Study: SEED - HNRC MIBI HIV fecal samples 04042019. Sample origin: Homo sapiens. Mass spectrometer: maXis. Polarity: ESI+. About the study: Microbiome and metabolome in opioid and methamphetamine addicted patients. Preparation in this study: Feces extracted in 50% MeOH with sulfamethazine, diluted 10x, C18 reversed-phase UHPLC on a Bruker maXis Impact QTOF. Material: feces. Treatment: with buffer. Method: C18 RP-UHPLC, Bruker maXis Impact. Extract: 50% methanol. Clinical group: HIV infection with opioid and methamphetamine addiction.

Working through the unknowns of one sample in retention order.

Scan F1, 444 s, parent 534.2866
strong (>30%): 534.285 [C27H45NNaO6S+ precursor]
weak (<5%): 89.064 121.065 [C8H9O+] 128.954 233.193 475.305 [C26H44NaO6+ (loss of CHNS)] 476.298 [C25H43NNaO6+ (loss of C2H2S)] 531.386
Assignment: Tentative composition C27H45NNaO6S+. This scan alone may not settle the call. Confidence 0.75.

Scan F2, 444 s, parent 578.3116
strong (>30%): 578.312 [C29H49NNaO7S+ precursor]
medium (5-30%): 519.331 [C28H48NaO7+ (loss of CHNS)]
weak (<5%): 195.083 233.192 277.218 328.117 357.275 358.278 575.411 576.410
Assignment: Tentative composition C29H49NNaO7S+. This ion alone may not settle the call. Confidence 0.74.

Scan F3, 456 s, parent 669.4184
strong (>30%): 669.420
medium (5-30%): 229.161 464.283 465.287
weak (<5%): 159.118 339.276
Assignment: Tentative composition C34H62NaO11+. This ion alone may not settle the call.

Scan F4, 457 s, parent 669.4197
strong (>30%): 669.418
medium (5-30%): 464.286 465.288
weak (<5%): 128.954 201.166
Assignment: The ion is C34H62NaO11+. This ion alone may not settle the call.

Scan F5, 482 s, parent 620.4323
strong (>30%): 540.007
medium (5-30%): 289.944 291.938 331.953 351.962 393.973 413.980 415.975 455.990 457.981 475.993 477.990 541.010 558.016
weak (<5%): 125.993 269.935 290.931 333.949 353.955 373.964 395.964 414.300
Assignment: Tentative composition C39H58NO5+. This ion alone may not settle the call. Some main peaks are unassigned, so the spectrum may be mixed.

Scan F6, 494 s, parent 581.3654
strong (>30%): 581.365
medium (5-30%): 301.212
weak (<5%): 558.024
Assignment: Tentative composition C30H54NaO9+. This ion alone may not settle the call.

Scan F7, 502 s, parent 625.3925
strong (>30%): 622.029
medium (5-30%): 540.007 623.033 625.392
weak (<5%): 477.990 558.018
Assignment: The ion is C32H58NaO10+. This ion alone may not settle the call. Some main peaks are unassigned, so the spectrum may be mixed.

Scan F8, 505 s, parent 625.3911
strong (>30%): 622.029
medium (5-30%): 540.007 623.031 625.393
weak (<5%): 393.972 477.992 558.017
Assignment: Tentative composition C32H58NaO10+. This ion alone may not settle the call. Some main peaks are unassigned, so the spectrum may be mixed.

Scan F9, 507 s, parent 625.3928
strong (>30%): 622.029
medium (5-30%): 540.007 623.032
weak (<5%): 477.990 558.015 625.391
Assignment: Tentative composition C32H58NaO10+. This ion alone may not settle the call. Some main peaks are unassigned, so the spectrum may be mixed.

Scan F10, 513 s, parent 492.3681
strong (>30%): 292.189 [C15H27NNaO3+] 492.365
medium (5-30%): 293.185 490.359
Assignment: Likely formula C27H51NO5 ([M+Na]+, ion C27H51NNaO5+). This scan alone may not settle the call. Confidence 0.73.

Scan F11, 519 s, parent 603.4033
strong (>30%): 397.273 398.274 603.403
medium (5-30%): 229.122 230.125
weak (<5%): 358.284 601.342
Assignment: Tentative composition C37H56NaO5+. Confidence 0.63.

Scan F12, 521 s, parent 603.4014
strong (>30%): 397.272 [C24H38NaO3+] 603.402 [C37H56NaO5+ precursor]
medium (5-30%): 184.892 229.123 230.118 398.278 601.670
weak (<5%): 399.278
Assignment: Tentative composition C37H56NaO5+. Confidence 0.63.

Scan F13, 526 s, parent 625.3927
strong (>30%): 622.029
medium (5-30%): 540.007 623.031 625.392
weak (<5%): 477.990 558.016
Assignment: The ion is C32H58NaO10+. This ion alone may not settle the call. Some main peaks are unassigned, so the spectrum may be mixed.

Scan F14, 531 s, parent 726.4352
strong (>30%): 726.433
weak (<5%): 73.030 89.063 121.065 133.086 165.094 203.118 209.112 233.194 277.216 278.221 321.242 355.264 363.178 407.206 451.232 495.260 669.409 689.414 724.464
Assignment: Small ions: 73.030 C3H5O2+. Ranked ion formulas (unconfirmed): C38H65NO10P+ 0.19.

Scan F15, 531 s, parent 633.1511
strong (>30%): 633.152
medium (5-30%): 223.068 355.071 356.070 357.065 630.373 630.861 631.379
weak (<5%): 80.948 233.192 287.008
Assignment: Reads as siloxane background ion. This scan alone may not settle the call. Confidence 0.93.

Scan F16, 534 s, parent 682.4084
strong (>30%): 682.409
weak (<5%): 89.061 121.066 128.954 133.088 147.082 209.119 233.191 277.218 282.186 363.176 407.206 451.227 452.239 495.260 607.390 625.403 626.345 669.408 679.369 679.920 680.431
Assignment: Precursor loses C4H8 to 626.345. Small ions: 89.061 C4H9O2+. Often a marker: 89.061 (polyethylene glycol unit); isomers are possible. Ranked ion formulas (unconfirmed): C36H61NO9P+ 0.25.

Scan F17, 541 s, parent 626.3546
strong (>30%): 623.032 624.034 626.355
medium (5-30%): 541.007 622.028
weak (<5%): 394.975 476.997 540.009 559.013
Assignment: Tentative composition C32H52NO11+. This scan alone may not settle the call. Some main peaks are unassigned, so the spectrum may be mixed.

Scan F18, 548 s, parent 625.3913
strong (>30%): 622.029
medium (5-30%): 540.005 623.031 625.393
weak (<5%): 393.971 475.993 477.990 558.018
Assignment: The ion is C32H58NaO10+. This ion alone may not settle the call. Some main peaks are unassigned, so the spectrum may be mixed.

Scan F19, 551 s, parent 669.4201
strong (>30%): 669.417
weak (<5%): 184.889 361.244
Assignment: The ion is C34H62NaO11+. This ion alone may not settle the call.

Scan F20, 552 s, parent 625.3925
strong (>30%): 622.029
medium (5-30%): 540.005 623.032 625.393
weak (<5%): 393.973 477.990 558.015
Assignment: Tentative composition C32H58NaO10+. This ion alone may not settle the call. Some main peaks are unassigned, so the spectrum may be mixed.

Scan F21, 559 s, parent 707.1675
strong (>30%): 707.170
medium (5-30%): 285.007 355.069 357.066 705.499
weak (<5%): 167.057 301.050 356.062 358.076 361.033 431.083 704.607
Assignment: Reads as siloxane background ion. This scan alone may not settle the call. Confidence 0.93.

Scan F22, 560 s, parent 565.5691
strong (>30%): 282.280 [C18H36NO+] 310.311 [C20H40NO+]
medium (5-30%): 184.891 281.296 [C18H37N2+] 283.283 299.309 [C18H39N2O+] 300.307 309.329 [C20H41N2+] 311.318 327.336 565.567 [C36H73N2O2+ precursor]
weak (<5%): 328.347
Assignment: [M+H]+ of C36H72N2O2; probably N-[2-(hexadecanoylamino)ethyl]octadecanamide, CCCCCCCCCCCCCCCCCC(=O)NCCNC(=O)CCCCCCCCCCCCCCC or a near isomer. Confidence 0.73.
Possible structures for C36H72N2O2 [M+H]+ (probability): N-[2-(hexadecanoylamino)ethyl]octadecanamide, CCCCCCCCCCCCCCCCCC(=O)NCCNC(=O)CCCCCCCCCCCCCCC (0.73); other (0.27)
